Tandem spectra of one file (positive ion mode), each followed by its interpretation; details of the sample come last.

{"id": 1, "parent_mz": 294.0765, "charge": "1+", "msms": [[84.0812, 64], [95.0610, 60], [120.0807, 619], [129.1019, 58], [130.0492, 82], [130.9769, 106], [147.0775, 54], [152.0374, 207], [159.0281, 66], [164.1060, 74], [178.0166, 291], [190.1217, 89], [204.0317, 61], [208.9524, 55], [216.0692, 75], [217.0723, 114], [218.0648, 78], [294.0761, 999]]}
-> By mass alone: 130.0492 C5H8NO3+, 129.1019 C6H13N2O+, 84.0812 C5H10N+. No formula scored well. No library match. Retention time: 0.5 min.

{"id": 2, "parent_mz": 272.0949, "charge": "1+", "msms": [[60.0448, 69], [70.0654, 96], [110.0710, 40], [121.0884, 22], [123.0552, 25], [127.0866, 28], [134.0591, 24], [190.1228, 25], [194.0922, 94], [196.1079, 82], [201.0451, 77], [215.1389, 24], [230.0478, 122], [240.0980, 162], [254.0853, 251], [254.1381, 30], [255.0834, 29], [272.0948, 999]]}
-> Neutral losses: H2O to 254.0853, C3H6 to 230.0478. By mass alone: 70.0654 C4H8N+, 60.0448 C2H6NO+. No formula scored well. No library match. Retention time: 0.5 min.

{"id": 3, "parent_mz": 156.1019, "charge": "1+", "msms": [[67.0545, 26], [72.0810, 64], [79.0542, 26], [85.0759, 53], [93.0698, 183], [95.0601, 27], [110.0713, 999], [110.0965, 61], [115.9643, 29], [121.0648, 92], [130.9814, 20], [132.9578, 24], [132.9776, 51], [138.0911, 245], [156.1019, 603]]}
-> Neutral losses: H2O to 138.0911. By mass alone: 138.0911 C8H12NO+, 110.0965 C7H12N+, 110.0713 C5H8N3+, 93.0698 C7H9+, 85.0759 C4H9N2+, 72.0810 C4H10N+. No formula scored well. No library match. Retention time: 0.4 min.

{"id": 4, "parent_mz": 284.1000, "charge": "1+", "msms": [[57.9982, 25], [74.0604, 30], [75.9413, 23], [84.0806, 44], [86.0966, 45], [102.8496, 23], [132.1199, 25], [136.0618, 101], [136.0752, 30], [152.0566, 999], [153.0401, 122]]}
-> Tentatively Guanosine, Nc1nc2c(ncn2C2OC(CO)C(O)C2O)c(=O)[nH]1 or a related isomer (C10H13N5O5, [M+H]+). Class: Purine nucleosides. Estimated probability 0.57. Retention time: 0.4 min.
Structure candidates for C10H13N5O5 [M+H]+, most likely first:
  Guanosine, Nc1nc2c(ncn2C2OC(CO)C(O)C2O)c(=O)[nH]1: 18%
  not listed: 82%
Fragment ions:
  153.0401 C5H5N4O2+
  152.0566 C5H6N5O+
  136.0618 C5H6N5+
  84.0806 C5H10N+

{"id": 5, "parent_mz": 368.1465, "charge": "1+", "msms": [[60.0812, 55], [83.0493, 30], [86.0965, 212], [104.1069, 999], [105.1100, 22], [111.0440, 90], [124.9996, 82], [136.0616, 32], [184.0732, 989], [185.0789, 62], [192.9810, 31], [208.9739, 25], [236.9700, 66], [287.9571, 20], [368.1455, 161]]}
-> Best ion formula, uncertain: C14H27NO8P+. This ion alone may not settle the call. Estimated probability 0.51. Retention time: 0.4 min.
Fragment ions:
  368.1455 precursor
  184.0732 C5H15NO4P+
  124.9996 C2H6O4P+
  111.0440 C6H7O2+
  104.1069 C5H14NO+
  86.0965 C5H12N+
  60.0812 C3H10N+

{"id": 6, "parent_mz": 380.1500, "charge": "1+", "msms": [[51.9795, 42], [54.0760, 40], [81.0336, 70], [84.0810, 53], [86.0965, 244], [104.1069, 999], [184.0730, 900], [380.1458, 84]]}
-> By mass alone: 104.1069 C5H14NO+, 86.0965 C5H12N+, 84.0810 C5H10N+, 81.0336 C5H5O+. Tentative formulas, best first: C22H22NO5+, score 0.30. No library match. Retention time: 0.5 min.

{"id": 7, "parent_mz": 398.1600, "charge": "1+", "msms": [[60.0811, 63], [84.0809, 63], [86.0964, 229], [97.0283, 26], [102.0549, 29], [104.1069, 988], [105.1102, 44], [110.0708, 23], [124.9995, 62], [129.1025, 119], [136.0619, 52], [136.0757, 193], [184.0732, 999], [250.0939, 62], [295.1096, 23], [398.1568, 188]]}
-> By mass alone: 136.0757 C8H10NO+, 136.0619 C5H6N5+, 129.1025 C6H13N2O+, 104.1069 C5H14NO+, 86.0964 C5H12N+, 84.0809 C5H10N+, 60.0811 C3H10N+. No formula scored well. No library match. Retention time: 0.4 min.

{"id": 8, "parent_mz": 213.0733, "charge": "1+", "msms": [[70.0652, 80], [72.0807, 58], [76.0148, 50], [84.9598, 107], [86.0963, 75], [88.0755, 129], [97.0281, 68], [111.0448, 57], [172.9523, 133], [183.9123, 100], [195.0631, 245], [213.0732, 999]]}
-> Neutral losses: H2O to 195.0631. By mass alone: 70.0652 C4H8N+. No formula scored well. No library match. Retention time: 0.5 min.

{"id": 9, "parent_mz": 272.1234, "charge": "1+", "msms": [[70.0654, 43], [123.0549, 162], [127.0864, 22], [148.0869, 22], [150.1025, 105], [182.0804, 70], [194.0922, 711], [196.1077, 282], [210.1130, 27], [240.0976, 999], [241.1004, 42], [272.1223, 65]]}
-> Ion C11H18N3O5+, likely [M+H]+ of C11H17N3O5; structure open. Estimated probability 0.85. Retention time: 0.4 min.
Structure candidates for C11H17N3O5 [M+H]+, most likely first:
  COC(C)C(NC(Cc1cnc[nH]1)C(=O)O)C(=O)O (in silico): 14%
  not listed: 86%
Fragment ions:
  272.1223 precursor
  240.0976 C10H14N3O4+ (CH4O lost)
  196.1077 C9H14N3O2+ (C2H4O3 lost)
  194.0922 C9H12N3O2+ (C2H6O3 lost)
  182.0804 C9H12NO3+ (C2H6N2O2 lost)
  150.1025 C8H12N3+
  123.0549 C6H7N2O+
  70.0654 C4H8N+

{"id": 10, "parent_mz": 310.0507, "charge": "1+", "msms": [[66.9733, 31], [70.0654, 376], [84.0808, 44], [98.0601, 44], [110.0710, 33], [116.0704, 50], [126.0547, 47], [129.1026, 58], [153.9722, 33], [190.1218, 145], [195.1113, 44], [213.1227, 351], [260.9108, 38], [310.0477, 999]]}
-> By mass alone: 126.0547 C6H8NO2+, 110.0710 C5H8N3+, 98.0601 C5H8NO+, 84.0808 C5H10N+, 70.0654 C4H8N+. No formula scored well. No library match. Retention time: 0.5 min.

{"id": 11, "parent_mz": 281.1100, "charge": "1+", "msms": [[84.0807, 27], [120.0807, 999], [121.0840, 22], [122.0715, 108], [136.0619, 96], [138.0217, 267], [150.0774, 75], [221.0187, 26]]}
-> By mass alone: 120.0807 C8H10N+. Tentative formulas, best first: C17H17N2S+, score 0.68. Top candidate: [M+H]+ of C17H16N2S. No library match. Retention time: 0.5 min.

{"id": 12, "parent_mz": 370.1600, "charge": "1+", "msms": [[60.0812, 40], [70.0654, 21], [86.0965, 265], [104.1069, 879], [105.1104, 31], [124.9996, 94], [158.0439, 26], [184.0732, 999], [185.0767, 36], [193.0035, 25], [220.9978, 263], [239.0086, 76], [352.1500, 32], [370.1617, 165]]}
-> A weak lead: LPC 6:1;O, C14H28NO8P, [M+H]+. Estimated probability 0.86. Retention time: 0.4 min.
Fragment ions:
  370.1617 precursor
  184.0732 C5H15NO4P+
  124.9996 C2H6O4P+
  104.1069 C5H14NO+
  86.0965 C5H12N+

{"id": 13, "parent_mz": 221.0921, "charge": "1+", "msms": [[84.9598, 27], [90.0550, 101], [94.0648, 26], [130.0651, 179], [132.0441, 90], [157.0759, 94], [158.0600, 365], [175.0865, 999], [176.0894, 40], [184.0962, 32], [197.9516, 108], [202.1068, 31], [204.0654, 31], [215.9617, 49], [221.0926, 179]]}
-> Tentatively Oxindolylalanine, NC(CC1C(=O)Nc2ccccc21)C(=O)O (C11H12N2O3, [M+H]+). Estimated probability 0.63. Retention time: 0.5 min.
Structure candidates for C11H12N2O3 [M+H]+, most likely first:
  Oxindolylalanine, NC(CC1C(=O)Nc2ccccc21)C(=O)O: 63%
  O=C(O)C1CC2c3ccccc3NOC2N1: 4%
  2-(3-amino-2-oxo-3,4-dihydro-1H-quinolin-4-yl)acetic acid, NC1C(=O)Nc2ccccc2C1CC(=O)O: 4%
  O=C(O)C1CC2(O)c3ccccc3NC2N1: 3%
  not listed: 26%
Fragment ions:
  221.0926 precursor
  175.0865 C10H11N2O+ (CH2O2 lost)
  158.0600 C10H8NO+ (CH5NO2 lost)
  157.0759 C10H9N2+ (CH2O2 + H2O lost)
  132.0441 C8H6NO+ (C3H7NO2 lost)
  130.0651 C9H8N+ (C2H5NO3 lost)
  90.0550 C3H8NO2+

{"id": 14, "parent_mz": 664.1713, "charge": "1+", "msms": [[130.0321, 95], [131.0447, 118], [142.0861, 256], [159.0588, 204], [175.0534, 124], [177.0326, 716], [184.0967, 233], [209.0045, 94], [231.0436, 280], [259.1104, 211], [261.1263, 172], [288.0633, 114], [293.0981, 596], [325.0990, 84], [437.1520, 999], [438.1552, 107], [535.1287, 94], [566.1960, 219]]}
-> Neutral losses: H3PO4 to 566.1960. By mass alone: 142.0861 C7H12NO2+. No formula scored well. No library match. Retention time: 0.6 min.

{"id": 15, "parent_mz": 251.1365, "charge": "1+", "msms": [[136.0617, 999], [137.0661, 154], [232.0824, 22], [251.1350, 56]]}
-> Best ion formula, uncertain: C11H20N2NaO3+. This ion alone may not settle the call. Retention time: 0.5 min.

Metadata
Organism: Mus musculus
Instrument: Q Exactive
Preparation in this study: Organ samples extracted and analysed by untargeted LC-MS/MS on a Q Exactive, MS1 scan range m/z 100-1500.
Material: heart
Sex: female
Dataset: ABX 3D Mouse Plates 22-28
Accession: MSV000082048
